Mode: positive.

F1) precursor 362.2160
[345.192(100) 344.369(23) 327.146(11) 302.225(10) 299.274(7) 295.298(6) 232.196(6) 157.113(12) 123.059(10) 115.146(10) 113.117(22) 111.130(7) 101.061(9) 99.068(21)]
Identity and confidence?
Composition C17H32NO7+; not identified further. This scan alone may not settle the call. Retention 227 s.

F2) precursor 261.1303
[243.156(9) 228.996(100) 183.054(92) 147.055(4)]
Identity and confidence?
Tentative composition C10H22NaO6+. Another ion of the same compound would help confirm this. Retention 162 s.

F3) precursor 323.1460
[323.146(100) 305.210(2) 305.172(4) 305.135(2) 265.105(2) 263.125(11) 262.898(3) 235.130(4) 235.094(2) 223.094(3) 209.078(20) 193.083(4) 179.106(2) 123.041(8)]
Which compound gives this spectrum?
Likely formula C15H24O6 ([M+Na]+, ion C15H24NaO6+). Confidence 0.74. Retention 171 s.
Assigned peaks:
323.146 C15H24NaO6+ precursor
305.135 C15H22NaO5+ (H2O lost)
265.105 C12H18NaO5+ (C3H6O lost)
263.125 C13H20NaO4+ (C2H4O2 lost)
235.130 C12H20NaO3+ (C3H4O3 lost)
235.094 C11H16NaO4+ (C4H8O2 lost)
223.094 C10H16NaO4+
209.078 C9H14NaO4+
193.083 C9H14NaO3+
179.106 C11H15O2+
123.041 C5H8NaO2+

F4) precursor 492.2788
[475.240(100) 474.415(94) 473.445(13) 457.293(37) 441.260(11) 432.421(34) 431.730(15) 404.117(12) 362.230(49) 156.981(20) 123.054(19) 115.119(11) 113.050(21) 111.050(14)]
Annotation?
Composition C23H42NO10+; not identified further. This scan alone may not settle the call. Retention 230 s.

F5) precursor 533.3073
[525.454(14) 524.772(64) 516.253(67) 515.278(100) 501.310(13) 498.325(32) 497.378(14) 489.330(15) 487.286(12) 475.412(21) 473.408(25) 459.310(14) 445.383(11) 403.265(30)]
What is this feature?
Tentative composition C30H45O8+. This scan alone may not settle the call. Some main peaks are unassigned, so the spectrum may be mixed. Retention 211 s.

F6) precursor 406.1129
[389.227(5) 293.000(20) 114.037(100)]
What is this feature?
Ranked ion formulas (unconfirmed): C20H24NO4S2+ (40% of fragment height). Retention 149 s.

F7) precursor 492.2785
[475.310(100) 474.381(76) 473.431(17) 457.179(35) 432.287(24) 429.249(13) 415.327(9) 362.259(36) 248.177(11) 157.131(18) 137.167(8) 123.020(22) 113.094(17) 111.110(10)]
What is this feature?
Composition C23H42NO10+; not identified further. This scan alone may not settle the call. Some main peaks are unassigned, so the spectrum may be mixed. Retention 196 s.

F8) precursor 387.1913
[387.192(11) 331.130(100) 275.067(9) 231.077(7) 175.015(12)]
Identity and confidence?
Ranked ion formulas (unconfirmed): C19H32O6P+ (100% of fragment height). If C19H32O6P+: peaks explained: 331.130 C15H24O6P+, 275.067 C11H16O6P+, 231.077 C10H16O4P+, 175.015 C6H8O4P+. Precursor loses C4H8 to 331.130. Retention 247 s.

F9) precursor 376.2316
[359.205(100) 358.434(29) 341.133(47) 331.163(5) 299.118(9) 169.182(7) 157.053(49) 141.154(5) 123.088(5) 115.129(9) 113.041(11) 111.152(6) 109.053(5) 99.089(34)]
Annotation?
Composition C18H34NO7+; not identified further. This scan alone may not settle the call. Retention 183 s.

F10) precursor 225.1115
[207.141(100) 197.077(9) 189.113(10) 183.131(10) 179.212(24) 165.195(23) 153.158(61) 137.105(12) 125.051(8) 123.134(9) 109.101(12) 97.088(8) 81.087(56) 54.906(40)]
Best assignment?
Composition C12H17O4+; not identified further. This scan alone may not settle the call. Some main peaks are unassigned, so the spectrum may be mixed. Retention 225 s.

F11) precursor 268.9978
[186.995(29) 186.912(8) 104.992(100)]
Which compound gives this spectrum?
Tentative composition C10H7Cl2N4O+. This scan alone may not settle the call. Some main peaks are unassigned, so the spectrum may be mixed. Retention 160 s.

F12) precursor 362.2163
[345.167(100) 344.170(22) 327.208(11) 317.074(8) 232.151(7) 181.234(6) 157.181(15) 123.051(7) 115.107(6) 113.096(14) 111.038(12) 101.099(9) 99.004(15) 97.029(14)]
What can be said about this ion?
Composition C17H32NO7+; not identified further. This scan alone may not settle the call. Some main peaks are unassigned, so the spectrum may be mixed. Retention 179 s.

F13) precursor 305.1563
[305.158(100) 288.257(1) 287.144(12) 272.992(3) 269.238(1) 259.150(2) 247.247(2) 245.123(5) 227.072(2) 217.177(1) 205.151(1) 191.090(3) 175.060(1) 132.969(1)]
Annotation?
Precursor loses CH2O2 to 259.150. Retention 166 s.

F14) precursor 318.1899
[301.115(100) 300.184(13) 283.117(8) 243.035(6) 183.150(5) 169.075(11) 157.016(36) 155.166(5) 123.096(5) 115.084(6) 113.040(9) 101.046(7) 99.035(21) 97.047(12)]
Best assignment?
Composition C15H28NO6+; not identified further. This scan alone may not settle the call. Some main peaks are unassigned, so the spectrum may be mixed. Retention 241 s.

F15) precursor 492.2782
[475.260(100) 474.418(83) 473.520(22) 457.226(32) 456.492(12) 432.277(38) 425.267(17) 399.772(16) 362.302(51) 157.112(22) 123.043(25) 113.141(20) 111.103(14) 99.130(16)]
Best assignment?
Composition C23H42NO10+; not identified further. This scan alone may not settle the call. Retention 256 s.

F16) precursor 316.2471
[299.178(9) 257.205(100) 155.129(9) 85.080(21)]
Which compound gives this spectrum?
Tentative composition C17H34NO4+. This scan alone may not settle the call. Retention 205 s.

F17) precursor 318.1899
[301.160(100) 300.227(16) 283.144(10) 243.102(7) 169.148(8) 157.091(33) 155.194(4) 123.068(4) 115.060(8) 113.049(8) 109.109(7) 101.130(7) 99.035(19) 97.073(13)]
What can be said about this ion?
Tentative composition C15H28NO6+. This scan alone may not settle the call. Retention 186 s.

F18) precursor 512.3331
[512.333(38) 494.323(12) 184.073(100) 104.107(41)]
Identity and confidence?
A weak lead: LPC 16:0;O, C24H50NO8P, [M+H]+. Confidence 0.99. Retention 221 s.
Assigned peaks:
512.333 C24H51NO8P+ precursor
494.323 C24H49NO7P+ (H2O lost)
184.073 C5H15NO4P+
104.107 C5H14NO+

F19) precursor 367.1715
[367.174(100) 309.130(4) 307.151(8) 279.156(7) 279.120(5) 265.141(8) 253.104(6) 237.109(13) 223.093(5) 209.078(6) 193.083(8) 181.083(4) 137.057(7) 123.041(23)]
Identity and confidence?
Ranked ion formulas (unconfirmed): C17H28NaO7+ (96% of fragment height). Top candidate: [M+Na]+ of C17H28O7. If C17H28NaO7+: main product ions: 309.130 C14H22NaO6+, 307.151 C15H24NaO5+, 279.156 C14H24NaO4+, 279.120 C13H20NaO5+, 265.141 C13H22NaO4+, 253.104 C11H18NaO5+, 237.109 C11H18NaO4+, 223.093 C10H16NaO4+, 209.078 C9H14NaO4+, 193.083 C9H14NaO3+, 181.083 C8H14NaO3+, 137.057 C6H10NaO2+, 123.041 C5H8NaO2+. Precursor loses C2H4O2 to 307.151. Retention 167 s.

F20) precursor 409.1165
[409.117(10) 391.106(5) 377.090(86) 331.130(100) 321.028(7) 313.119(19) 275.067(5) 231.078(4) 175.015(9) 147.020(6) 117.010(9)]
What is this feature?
Reads as metal adduct ion. Confidence 0.80. Retention 258 s.

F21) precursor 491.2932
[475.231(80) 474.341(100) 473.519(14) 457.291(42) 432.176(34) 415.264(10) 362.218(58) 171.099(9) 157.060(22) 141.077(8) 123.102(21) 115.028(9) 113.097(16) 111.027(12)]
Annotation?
Low-mass fragments fit 157.060 C6H9N2O3+, 141.077 C5H9N4O+. Retention 220 s.

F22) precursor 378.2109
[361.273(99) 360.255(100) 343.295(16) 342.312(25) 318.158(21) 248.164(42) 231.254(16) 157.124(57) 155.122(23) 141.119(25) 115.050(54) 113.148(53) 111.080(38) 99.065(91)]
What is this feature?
Low-mass fragments fit 115.050 C4H7N2O2+, 111.080 C7H11O+. Retention 227 s.

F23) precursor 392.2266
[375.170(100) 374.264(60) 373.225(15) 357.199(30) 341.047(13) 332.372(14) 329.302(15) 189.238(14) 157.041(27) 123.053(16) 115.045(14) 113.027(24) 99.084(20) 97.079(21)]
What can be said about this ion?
Tentative composition C18H34NO8+. This scan alone may not settle the call. Retention 245 s.

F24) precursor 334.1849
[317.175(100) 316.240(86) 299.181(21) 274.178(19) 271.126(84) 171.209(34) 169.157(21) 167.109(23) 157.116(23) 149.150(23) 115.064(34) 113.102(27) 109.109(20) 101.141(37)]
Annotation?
Composition C15H28NO7+; not identified further. This scan alone may not settle the call. Some main peaks are unassigned, so the spectrum may be mixed. Retention 240 s.

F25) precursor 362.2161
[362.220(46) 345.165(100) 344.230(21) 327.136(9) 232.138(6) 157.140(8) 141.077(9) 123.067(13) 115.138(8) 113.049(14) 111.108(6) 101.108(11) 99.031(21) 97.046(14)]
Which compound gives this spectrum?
Composition C17H32NO7+; not identified further. This scan alone may not settle the call. Retention 203 s.

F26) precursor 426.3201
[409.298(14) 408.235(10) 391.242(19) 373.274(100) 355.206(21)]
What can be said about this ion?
[M+NH4]+ of C24H40O5; a weak lead is Muricholic acid, CC(CCC(=O)O)C1CCC2C3C(O)C(O)C4CC(O)CCC4(C)C3CCC12C or something close to it. Confidence 0.56. Retention 194 s.
Chance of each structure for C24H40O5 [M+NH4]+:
Muricholic acid, CC(CCC(=O)O)C1CCC2C3C(O)C(O)C4CC(O)CCC4(C)C3CCC12C 0.42
beta-Phocaecholate, CC(CC(O)C(=O)O)C1CCC2C3C(O)CC4CC(O)CCC4(C)C3CCC12C 0.03
none of these 0.55
Assigned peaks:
373.274 C24H37O3+ (2 H2O + NH3 lost)

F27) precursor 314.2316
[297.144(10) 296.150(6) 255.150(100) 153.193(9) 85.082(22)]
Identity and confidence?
Tentative composition C17H32NO4+. This scan alone may not settle the call. Retention 190 s.

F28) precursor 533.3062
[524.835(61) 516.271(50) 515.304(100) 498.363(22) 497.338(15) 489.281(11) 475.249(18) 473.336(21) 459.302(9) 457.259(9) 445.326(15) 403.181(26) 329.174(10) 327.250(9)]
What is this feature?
Tentative composition C28H46NaO8+. Retention 236 s.

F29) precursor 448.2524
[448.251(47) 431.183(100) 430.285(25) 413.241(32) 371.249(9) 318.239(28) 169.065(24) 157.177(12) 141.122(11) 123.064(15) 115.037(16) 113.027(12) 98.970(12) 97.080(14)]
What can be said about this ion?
Tentative composition C21H38NO9+. This scan alone may not settle the call. Retention 210 s.

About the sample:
Species: Homo sapiens
Acquired on: LTQ Velos ETD
Material: blood plasma
Method: LC-MS/MS lipidomics positive mode
Clinical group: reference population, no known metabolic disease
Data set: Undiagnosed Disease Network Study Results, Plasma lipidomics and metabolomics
